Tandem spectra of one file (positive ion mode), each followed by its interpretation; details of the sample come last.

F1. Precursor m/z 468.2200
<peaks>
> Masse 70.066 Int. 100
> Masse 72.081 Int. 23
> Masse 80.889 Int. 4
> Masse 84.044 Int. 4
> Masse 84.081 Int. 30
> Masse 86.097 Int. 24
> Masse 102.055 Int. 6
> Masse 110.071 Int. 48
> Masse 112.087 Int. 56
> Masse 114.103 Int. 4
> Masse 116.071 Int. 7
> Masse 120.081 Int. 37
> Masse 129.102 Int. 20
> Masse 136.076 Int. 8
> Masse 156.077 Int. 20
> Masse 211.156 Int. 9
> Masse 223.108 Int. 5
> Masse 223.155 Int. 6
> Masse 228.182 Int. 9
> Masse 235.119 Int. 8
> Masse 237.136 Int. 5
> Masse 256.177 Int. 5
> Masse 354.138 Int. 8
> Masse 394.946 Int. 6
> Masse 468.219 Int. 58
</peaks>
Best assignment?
Low-mass fragments fit 156.077 C6H10N3O2+, 136.076 C8H10NO+, 120.081 C8H10N+, 116.071 C5H10NO2+, 112.087 C5H10N3+, 110.071 C5H8N3+, 102.055 C4H8NO2+, 86.097 C5H12N+, 84.081 C5H10N+, 72.081 C4H10N+, 70.066 C4H8N+. Retention time: 47 s.

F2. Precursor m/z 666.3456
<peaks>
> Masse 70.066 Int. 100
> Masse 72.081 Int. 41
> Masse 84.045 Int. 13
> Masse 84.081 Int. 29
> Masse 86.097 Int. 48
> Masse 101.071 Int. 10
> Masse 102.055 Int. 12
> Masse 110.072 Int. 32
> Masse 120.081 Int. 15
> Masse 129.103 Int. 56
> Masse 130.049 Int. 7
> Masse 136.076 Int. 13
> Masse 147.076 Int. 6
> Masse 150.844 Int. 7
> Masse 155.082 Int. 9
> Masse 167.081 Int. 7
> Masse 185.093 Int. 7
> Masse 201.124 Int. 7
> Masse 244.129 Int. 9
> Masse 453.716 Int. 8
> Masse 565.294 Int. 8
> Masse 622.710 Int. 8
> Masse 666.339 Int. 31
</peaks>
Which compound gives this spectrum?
Low-mass fragments fit 155.082 C7H11N2O2+, 147.076 C5H11N2O3+, 136.076 C8H10NO+, 120.081 C8H10N+, 110.072 C5H8N3+, 102.055 C4H8NO2+, 101.071 C4H9N2O+, 86.097 C5H12N+, 84.081 C5H10N+, 84.045 C4H6NO+, 72.081 C4H10N+, 70.066 C4H8N+. Candidate ion formulas, none certain: C29H52N3O14+ (score 0.10, explains 84%). Retention time: 131 s.

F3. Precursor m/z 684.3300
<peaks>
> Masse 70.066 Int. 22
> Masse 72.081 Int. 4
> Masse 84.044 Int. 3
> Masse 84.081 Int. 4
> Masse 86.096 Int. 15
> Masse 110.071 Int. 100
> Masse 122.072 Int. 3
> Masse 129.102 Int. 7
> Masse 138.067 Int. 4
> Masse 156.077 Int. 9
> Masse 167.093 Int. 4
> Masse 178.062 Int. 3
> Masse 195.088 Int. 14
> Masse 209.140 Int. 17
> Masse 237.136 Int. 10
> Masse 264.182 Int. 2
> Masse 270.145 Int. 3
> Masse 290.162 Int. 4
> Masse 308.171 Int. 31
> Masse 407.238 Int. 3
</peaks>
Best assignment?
Low-mass fragments fit 156.077 C6H10N3O2+, 110.071 C5H8N3+, 86.096 C5H12N+, 70.066 C4H8N+. Candidate ion formulas, none certain: C27H50N5O15+ (score 0.12, explains 100%). Retention time: 132 s.

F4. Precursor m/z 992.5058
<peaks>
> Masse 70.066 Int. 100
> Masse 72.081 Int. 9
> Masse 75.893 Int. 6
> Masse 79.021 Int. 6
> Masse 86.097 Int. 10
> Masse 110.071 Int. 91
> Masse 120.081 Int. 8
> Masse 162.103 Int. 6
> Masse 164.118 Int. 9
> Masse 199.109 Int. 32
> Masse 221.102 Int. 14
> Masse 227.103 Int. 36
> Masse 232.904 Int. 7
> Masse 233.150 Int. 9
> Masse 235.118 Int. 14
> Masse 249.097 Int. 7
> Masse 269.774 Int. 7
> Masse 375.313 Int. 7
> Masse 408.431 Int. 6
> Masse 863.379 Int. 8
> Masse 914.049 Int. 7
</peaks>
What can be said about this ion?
Low-mass fragments fit 164.118 C9H14N3+, 162.103 C9H12N3+, 120.081 C8H10N+, 110.071 C5H8N3+, 86.097 C5H12N+, 72.081 C4H10N+, 70.066 C4H8N+. Retention time: 146 s.

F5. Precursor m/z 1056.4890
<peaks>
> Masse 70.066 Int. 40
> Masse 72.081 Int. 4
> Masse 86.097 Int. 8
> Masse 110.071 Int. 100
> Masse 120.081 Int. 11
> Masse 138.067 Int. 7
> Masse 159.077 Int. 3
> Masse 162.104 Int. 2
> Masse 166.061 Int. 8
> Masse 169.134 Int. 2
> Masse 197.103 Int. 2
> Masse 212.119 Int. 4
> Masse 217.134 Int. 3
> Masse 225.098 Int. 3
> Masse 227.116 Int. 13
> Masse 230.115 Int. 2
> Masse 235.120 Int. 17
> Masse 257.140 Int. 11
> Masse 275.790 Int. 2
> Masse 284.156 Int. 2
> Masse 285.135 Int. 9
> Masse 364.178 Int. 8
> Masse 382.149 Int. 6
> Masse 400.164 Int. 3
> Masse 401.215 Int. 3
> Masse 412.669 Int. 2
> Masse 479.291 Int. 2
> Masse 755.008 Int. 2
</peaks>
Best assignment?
Tentative composition C50H66N13O13+. Retention time: 179 s.
Peaks:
  70.066 C4H8N+
  72.081 C4H10N+
  86.097 C5H12N+
  110.071 C5H8N3+
  120.081 C8H10N+
  138.067 C6H8N3O+
  166.061 C7H8N3O2+
  227.116 C11H17NO4+•
  235.120 C13H17NO3+•
  257.140 C14H17N4O+

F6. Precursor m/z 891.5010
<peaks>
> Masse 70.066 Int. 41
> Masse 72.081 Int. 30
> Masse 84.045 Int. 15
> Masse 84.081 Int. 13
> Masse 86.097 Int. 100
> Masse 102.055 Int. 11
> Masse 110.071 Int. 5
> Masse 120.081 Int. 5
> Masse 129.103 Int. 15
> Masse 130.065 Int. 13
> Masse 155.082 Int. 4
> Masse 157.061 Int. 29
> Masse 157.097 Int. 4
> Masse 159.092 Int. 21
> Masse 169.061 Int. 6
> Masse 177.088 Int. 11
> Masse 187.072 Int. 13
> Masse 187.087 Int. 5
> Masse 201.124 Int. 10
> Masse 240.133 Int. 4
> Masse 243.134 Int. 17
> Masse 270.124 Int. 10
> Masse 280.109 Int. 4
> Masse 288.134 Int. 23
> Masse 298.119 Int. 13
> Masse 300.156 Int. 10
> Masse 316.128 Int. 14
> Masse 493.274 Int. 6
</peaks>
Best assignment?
Low-mass fragments fit 169.061 C7H9N2O3+, 159.092 C10H11N2+, 157.061 C6H9N2O3+, 130.065 C9H8N+, 120.081 C8H10N+, 110.071 C5H8N3+, 102.055 C4H8NO2+, 86.097 C5H12N+, 84.081 C5H10N+, 84.045 C4H6NO+, 72.081 C4H10N+, 70.066 C4H8N+. Retention time: 180 s.

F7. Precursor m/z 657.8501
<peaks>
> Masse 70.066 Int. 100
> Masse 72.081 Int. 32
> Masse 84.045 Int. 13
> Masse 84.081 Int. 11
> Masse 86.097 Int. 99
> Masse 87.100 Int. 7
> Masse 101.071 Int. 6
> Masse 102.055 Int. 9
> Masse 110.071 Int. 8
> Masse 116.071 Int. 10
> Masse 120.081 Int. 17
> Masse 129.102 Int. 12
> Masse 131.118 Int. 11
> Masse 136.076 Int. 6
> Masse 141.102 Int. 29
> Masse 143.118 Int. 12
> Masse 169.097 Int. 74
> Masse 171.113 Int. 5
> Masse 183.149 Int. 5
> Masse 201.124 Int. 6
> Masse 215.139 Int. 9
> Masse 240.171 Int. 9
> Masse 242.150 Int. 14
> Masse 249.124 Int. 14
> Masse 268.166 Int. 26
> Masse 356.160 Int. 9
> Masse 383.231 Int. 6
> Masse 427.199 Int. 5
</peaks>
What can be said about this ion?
Low-mass fragments fit 171.113 C8H15N2O2+, 169.097 C8H13N2O2+, 143.118 C7H15N2O+, 141.102 C7H13N2O+, 136.076 C8H10NO+, 131.118 C6H15N2O+, 120.081 C8H10N+, 116.071 C5H10NO2+, 110.071 C5H8N3+, 102.055 C4H8NO2+, 101.071 C4H9N2O+, 86.097 C5H12N+, 84.081 C5H10N+, 84.045 C4H6NO+, 72.081 C4H10N+, 70.066 C4H8N+. Retention time: 183 s.

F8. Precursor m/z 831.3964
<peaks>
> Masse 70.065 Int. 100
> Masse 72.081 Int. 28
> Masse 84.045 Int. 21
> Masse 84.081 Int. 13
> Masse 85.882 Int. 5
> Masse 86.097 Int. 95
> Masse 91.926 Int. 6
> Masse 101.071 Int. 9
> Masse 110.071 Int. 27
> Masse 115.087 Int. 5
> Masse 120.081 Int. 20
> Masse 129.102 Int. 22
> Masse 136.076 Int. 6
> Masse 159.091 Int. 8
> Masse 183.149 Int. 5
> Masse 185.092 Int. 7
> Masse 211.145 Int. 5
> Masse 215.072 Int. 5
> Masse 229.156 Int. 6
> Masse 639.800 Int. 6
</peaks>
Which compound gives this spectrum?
Low-mass fragments fit 159.091 C10H11N2+, 136.076 C8H10NO+, 120.081 C8H10N+, 110.071 C5H8N3+, 101.071 C4H9N2O+, 86.097 C5H12N+, 84.081 C5H10N+, 84.045 C4H6NO+, 72.081 C4H10N+, 70.065 C4H8N+. Retention time: 207 s.

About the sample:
Sample origin: Mus musculus
Acquired on: Q Exactive
Sample: extract: methanol-water (1:1); material: stomach; method: reverse phase C18, positive ESI, Q Exactive
Project: ABX 3D Mouse Plates 1-16
